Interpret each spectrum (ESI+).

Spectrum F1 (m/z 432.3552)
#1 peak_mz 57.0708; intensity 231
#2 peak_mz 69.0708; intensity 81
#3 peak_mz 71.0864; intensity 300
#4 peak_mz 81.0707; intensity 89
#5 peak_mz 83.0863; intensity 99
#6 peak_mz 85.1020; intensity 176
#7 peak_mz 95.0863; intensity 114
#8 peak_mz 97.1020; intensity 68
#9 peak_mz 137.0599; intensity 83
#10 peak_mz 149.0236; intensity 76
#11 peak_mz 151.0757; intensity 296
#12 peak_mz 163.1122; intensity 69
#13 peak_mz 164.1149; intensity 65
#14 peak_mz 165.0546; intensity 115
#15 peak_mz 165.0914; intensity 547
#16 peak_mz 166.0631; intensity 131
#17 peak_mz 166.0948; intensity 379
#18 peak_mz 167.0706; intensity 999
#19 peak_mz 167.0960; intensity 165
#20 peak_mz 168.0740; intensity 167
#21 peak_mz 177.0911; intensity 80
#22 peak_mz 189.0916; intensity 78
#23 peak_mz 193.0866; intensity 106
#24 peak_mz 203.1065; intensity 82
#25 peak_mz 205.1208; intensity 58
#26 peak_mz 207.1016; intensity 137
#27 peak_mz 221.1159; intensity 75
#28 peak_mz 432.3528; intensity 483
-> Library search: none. Formula: undetermined. Fragments with one fitting formula: 85.1020 C6H13+, 71.0864 C5H11+, 57.0708 C4H9+. Elutes at 601 s.

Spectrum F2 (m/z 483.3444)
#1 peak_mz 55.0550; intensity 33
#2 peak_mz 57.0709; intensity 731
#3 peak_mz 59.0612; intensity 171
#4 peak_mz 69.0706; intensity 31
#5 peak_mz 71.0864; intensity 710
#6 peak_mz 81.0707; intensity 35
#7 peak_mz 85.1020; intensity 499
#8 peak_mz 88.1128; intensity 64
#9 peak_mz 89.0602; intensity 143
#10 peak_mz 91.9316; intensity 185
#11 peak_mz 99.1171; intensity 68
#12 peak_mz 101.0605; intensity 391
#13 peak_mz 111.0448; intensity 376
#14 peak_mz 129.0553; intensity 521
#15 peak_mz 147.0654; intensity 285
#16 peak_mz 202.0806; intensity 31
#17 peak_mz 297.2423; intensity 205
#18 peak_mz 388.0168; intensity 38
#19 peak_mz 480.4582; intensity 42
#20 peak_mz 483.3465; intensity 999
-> [M+Na]+ of C29H48O4; a weak lead is 2-O-(8-methylnonyl) 1-O-undecyl benzene-1,2-dicarboxylate, CCCCCCCCCCCOC(=O)c1ccccc1C(=O)OCCCCCCCC(C)C or something close to it. This ion alone may not settle the call. (p = 0.51). Elutes at 596 s.

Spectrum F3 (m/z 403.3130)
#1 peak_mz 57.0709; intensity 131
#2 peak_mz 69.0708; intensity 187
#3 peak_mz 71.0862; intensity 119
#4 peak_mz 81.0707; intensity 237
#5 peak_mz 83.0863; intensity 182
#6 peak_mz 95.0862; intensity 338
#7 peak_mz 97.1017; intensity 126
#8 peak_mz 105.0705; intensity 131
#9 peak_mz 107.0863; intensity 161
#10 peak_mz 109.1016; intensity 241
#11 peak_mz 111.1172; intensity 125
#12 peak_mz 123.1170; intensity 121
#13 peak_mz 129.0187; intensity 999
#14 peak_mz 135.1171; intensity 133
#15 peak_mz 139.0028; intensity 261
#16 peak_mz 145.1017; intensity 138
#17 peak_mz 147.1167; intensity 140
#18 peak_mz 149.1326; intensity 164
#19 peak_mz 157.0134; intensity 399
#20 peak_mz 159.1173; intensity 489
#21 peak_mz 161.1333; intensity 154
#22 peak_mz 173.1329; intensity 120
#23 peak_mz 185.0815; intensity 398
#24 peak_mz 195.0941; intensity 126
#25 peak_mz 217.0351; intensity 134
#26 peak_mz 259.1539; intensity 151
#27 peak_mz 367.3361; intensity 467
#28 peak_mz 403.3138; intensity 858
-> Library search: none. Formula: undetermined. Precursor loses HCl to 367.3361. Fragments with one fitting formula: 159.1173 C12H15+, 109.1016 C8H13+, 95.0862 C7H11+. Elutes at 599 s.

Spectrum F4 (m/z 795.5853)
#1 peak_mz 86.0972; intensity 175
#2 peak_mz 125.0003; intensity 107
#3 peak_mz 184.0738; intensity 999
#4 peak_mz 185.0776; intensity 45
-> Likely the lipid PC 33:1;O2 (C41H80NO10P, [M+NH4]+). (p = 0.77). Elutes at 598 s.

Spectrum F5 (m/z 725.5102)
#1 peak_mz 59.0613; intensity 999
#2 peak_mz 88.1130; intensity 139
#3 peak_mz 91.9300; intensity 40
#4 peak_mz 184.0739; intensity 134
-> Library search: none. Formula: undetermined. Fragments with one fitting formula: 88.1130 C5H14N+, 59.0613 C2H7N2+. Elutes at 609 s.

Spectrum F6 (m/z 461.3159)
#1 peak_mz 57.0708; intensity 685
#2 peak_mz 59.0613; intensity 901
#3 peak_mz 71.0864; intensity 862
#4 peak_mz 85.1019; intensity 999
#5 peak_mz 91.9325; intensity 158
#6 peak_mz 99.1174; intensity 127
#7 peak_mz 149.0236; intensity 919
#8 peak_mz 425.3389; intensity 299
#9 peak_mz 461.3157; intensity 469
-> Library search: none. Formula: undetermined. Precursor loses HCl to 425.3389. Fragments with one fitting formula: 85.1019 C6H13+, 71.0864 C5H11+, 59.0613 C2H7N2+. Elutes at 601 s.

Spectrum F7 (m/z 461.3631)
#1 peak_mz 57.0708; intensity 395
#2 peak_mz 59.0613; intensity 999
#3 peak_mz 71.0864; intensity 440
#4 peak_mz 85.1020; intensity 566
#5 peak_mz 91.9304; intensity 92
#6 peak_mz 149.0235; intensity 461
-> Assigned ions: 149.0235 C8H5O3+, 85.1020 C6H13+, 71.0864 C5H11+, 57.0708 C4H9+. Composition C29H49O4+; not identified further. Likely class: Benzene and substituted derivatives. (p = 1.00). Elutes at 609 s.

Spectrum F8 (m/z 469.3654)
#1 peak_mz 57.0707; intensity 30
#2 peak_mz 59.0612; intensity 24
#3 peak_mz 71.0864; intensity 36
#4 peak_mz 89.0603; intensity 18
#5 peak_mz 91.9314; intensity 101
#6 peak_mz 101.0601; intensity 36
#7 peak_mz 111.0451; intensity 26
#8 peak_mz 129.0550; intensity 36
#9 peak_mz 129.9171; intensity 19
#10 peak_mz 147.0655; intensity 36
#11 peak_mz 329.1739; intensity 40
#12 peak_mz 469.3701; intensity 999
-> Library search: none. Formula: undetermined. Fragments with one fitting formula: 71.0864 C5H11+, 59.0612 C2H7N2+, 57.0707 C4H9+. Elutes at 604 s.

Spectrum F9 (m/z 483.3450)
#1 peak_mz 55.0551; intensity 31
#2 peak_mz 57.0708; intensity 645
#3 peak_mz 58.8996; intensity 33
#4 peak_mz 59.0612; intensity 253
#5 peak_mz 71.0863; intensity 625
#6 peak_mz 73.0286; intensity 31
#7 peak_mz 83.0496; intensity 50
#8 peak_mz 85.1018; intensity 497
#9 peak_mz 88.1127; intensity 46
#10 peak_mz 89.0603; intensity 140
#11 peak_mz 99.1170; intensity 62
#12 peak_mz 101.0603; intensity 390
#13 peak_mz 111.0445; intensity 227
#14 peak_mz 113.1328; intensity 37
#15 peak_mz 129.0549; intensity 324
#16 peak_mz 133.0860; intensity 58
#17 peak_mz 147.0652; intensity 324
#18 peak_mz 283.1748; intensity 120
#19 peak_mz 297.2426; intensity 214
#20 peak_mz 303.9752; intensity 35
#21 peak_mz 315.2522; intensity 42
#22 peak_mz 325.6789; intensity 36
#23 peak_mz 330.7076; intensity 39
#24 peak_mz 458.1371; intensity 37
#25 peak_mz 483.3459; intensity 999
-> [M+Na]+ of C29H48O4; a weak lead is 2-O-(8-methylnonyl) 1-O-undecyl benzene-1,2-dicarboxylate, CCCCCCCCCCCOC(=O)c1ccccc1C(=O)OCCCCCCCC(C)C or something close to it. This ion alone may not settle the call. (p = 0.51). Elutes at 618 s.

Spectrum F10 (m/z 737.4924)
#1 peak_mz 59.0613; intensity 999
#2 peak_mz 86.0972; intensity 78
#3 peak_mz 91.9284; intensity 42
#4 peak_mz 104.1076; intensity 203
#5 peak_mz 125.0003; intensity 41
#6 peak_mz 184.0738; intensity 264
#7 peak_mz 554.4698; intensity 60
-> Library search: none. Formula: undetermined. Fragments with one fitting formula: 104.1076 C5H14NO+, 86.0972 C5H12N+, 59.0613 C2H7N2+. Elutes at 602 s.

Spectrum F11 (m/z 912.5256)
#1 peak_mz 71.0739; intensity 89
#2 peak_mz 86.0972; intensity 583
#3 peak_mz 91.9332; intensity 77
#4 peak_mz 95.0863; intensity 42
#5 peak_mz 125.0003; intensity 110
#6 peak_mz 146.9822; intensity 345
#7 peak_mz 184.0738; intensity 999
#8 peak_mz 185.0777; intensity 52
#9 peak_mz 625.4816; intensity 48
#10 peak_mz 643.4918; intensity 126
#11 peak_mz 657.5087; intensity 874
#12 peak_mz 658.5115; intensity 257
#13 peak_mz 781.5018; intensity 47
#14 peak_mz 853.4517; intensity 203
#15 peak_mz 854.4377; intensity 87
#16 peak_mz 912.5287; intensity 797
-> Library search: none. Formula: undetermined. Precursor loses C3H9N to 853.4517. Fragments with one fitting formula: 86.0972 C5H12N+. Elutes at 607 s.

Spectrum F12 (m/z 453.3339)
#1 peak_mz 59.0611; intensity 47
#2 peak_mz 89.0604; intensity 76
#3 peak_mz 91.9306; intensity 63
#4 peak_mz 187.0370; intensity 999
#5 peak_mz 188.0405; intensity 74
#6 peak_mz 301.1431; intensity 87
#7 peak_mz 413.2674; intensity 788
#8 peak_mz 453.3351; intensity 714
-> Best ion formula, uncertain: C28H46NaO3+. This ion alone may not settle the call. (p = 0.70). Elutes at 602 s.

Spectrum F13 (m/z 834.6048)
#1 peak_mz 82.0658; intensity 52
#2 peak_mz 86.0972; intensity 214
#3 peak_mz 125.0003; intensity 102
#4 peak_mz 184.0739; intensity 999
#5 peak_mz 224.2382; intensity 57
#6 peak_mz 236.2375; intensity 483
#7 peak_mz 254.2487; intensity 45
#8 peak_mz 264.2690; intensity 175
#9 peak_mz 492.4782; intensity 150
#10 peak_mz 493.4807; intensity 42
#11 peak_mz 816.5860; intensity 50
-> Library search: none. Formula: undetermined. Fragments with one fitting formula: 86.0972 C5H12N+, 82.0658 C5H8N+. Elutes at 602 s.

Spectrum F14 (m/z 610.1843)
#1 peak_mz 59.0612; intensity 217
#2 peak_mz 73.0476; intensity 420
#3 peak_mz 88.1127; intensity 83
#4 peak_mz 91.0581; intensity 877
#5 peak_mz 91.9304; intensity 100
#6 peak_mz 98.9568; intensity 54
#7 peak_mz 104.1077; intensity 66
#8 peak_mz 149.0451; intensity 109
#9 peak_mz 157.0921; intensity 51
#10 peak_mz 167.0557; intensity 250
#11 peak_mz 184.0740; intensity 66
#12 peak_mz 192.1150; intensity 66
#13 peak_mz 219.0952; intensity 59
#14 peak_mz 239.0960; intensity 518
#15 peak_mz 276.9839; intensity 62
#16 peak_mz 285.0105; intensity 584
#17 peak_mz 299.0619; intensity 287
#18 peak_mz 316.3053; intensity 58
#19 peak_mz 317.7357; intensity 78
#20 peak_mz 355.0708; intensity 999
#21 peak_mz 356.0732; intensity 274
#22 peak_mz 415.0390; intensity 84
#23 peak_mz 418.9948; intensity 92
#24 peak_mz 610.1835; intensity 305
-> Reads as siloxane background ion. (p = 0.95). Elutes at 611 s.

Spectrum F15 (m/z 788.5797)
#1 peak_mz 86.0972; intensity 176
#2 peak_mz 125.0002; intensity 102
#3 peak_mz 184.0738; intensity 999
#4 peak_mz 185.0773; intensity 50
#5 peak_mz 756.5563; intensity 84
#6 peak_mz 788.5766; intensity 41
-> Best ion formula, uncertain: C43H83NO9P+. Elutes at 611 s.

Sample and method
Organism or sample type: Homo sapiens
MS platform: Q-Exactive
Preparation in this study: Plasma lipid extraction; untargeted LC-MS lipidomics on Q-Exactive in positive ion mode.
Material: plasma
Method: positive mode LC-MS, Q-Exactive
Clinical group: early-stage lung cancer
Data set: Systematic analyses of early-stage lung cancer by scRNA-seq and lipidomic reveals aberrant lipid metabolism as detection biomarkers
